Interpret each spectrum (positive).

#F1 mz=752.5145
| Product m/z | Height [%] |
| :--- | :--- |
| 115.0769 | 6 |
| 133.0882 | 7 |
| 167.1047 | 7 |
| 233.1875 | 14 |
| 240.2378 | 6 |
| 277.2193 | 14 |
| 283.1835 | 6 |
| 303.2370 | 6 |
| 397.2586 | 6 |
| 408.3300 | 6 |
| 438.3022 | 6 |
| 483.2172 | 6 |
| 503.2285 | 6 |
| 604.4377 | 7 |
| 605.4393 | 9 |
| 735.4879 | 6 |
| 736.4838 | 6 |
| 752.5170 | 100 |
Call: Best ion formula, uncertain: C38H74NO13+. RT 6.1 min.
Chance of each structure for C38H70O13 [M+NH4]+: CCCCCCCCc1ccc(OCCOCCOCCOCCOCCOCCOCCOCCOCCOCCOCCOCCO)cc1: 6%; CC(C)(C)CC(C)(C)c1ccc(OCCOCCOCCOCCOCCOCCOCCOCCOCCOCCOCCOCCO)cc1: 4%; other: 90%
Peak assignments: 736.4838 = C37H70NO13+ loss of CH4; 735.4879 = C38H71O13+ loss of NH3; 605.4393 = C36H61O7+; 604.4377 = C32H62NO9+; 438.3022 = C21H44NO8+; 397.2586 = C22H37O6+; 233.1875 = C16H25O+; 167.1047 = C10H15O2+; 115.0769 = C6H11O2+

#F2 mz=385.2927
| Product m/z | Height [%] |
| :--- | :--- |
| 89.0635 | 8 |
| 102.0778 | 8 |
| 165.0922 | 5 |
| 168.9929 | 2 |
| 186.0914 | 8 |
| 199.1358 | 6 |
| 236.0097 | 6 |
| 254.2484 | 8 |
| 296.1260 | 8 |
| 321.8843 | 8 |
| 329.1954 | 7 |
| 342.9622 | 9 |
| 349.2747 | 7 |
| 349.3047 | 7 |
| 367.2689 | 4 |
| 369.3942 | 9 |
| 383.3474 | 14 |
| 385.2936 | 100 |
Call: Best ion formula, uncertain: C20H42NaO5+. Another ion of the same compound would help confirm this. RT 6.8 min.

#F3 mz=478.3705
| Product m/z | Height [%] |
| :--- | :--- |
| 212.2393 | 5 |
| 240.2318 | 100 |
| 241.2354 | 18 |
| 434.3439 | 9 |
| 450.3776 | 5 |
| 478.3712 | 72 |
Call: Ranked ion formulas (unconfirmed): C25H52NO7+ (score 0.31, explains 70%); C32H48NO2+ (score 0.27, explains 71%); C29H52NO2S+ (score 0.09, explains 71%). RT 6.0 min.

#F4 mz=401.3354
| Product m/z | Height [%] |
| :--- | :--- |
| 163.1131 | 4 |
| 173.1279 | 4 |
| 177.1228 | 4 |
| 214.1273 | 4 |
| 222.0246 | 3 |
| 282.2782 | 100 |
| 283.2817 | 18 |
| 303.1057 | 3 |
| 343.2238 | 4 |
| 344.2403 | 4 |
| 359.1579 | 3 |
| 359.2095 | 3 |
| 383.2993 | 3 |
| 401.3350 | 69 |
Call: [M+H]+ of C22H44N2O4; a weak lead is CCCCCCCCCCCCCCCC(=O)NCCN(CCO)CC(=O)O or something close to it. This scan alone may not settle the call. RT 5.7 min.
Chance of each structure for C22H44N2O4 [M+H]+: CCCCCCCCCCCCCCCC(=O)NCCN(CCO)CC(=O)O: 55%; other: 45%
Peak assignments: 401.3350 = C22H45N2O4+ (precursor); 282.2782 = C18H36NO+

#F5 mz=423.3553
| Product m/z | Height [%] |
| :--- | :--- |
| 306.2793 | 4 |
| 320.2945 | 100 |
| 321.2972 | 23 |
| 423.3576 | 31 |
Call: [M+H]+ of C25H46N2O3; a weak lead is CCCCCC=CCC=CCCCCCCCC(=O)NCCC[N+](C)(C)CC(=O)[O-] or something close to it. RT 5.6 min.
Chance of each structure for C25H46N2O3 [M+H]+: CCCCCC=CCC=CCCCCCCCC(=O)NCCC[N+](C)(C)CC(=O)[O-]: 55%; other: 45%
Peak assignments: 423.3576 = C25H47N2O3+ (precursor); 320.2945 = C21H38NO+

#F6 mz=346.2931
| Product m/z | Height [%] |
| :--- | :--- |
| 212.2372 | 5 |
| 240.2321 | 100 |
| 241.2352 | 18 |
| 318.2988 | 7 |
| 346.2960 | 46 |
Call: Ion C19H40NO4+, likely [M+H]+ of C19H39NO4; structure open. RT 6.0 min.
Chance of each structure for C19H39NO4 [M+H]+: CCCCCCCCCCCCN(C=O)CCOCCOCCO (in silico): 15%; other: 85%
Peak assignments: 346.2960 = C19H40NO4+ (precursor); 318.2988 = C18H40NO3+ loss of CO; 240.2321 = C15H30NO+; 212.2372 = C14H30N+

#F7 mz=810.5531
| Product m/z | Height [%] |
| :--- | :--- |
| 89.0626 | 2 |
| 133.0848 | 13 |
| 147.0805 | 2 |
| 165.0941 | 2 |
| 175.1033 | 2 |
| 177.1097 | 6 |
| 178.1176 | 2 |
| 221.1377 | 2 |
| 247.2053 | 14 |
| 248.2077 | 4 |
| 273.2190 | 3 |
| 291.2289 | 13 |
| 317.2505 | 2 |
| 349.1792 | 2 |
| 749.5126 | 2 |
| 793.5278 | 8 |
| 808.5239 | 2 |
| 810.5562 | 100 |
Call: Ion C41H80NO14+, likely [M+NH4]+ of C41H76O14; structure open. RT 6.4 min.
Chance of each structure for C41H76O14 [M+NH4]+: CCCCCCCCCc1ccc(OCCOCCOCCOCCOCCOCCOCCOCCOCCOCCOCCOCCOCCO)cc1: 48%; other: 52%
Peak assignments: 810.5562 = C41H80NO14+ (precursor); 793.5278 = C41H77O14+ loss of NH3; 349.1792 = C23H25O3+; 317.2505 = C21H33O2+; 291.2289 = C19H31O2+; 273.2190 = C19H29O+; 247.2053 = C17H27O+; 221.1377 = C10H21O5+; 147.0805 = C10H11O+; 133.0848 = C6H13O3+

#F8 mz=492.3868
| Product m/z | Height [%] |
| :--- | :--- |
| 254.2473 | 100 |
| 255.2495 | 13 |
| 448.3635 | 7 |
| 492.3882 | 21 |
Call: Best ion formula, uncertain: C26H54NO7+. RT 6.1 min.
Peak assignments: 492.3882 = C26H54NO7+ (precursor); 448.3635 = C24H50NO6+ loss of C2H4O; 254.2473 = C16H32NO+

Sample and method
Source: Homo sapiens
MS platform: maXis
Preparation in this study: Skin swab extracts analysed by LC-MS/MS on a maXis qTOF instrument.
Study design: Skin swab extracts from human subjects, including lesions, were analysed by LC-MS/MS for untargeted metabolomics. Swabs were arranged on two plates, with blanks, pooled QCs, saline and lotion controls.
Sample metadata: material: skin swab extract
Study: skin swabs
Tags: skin swabs, lesions
MassIVE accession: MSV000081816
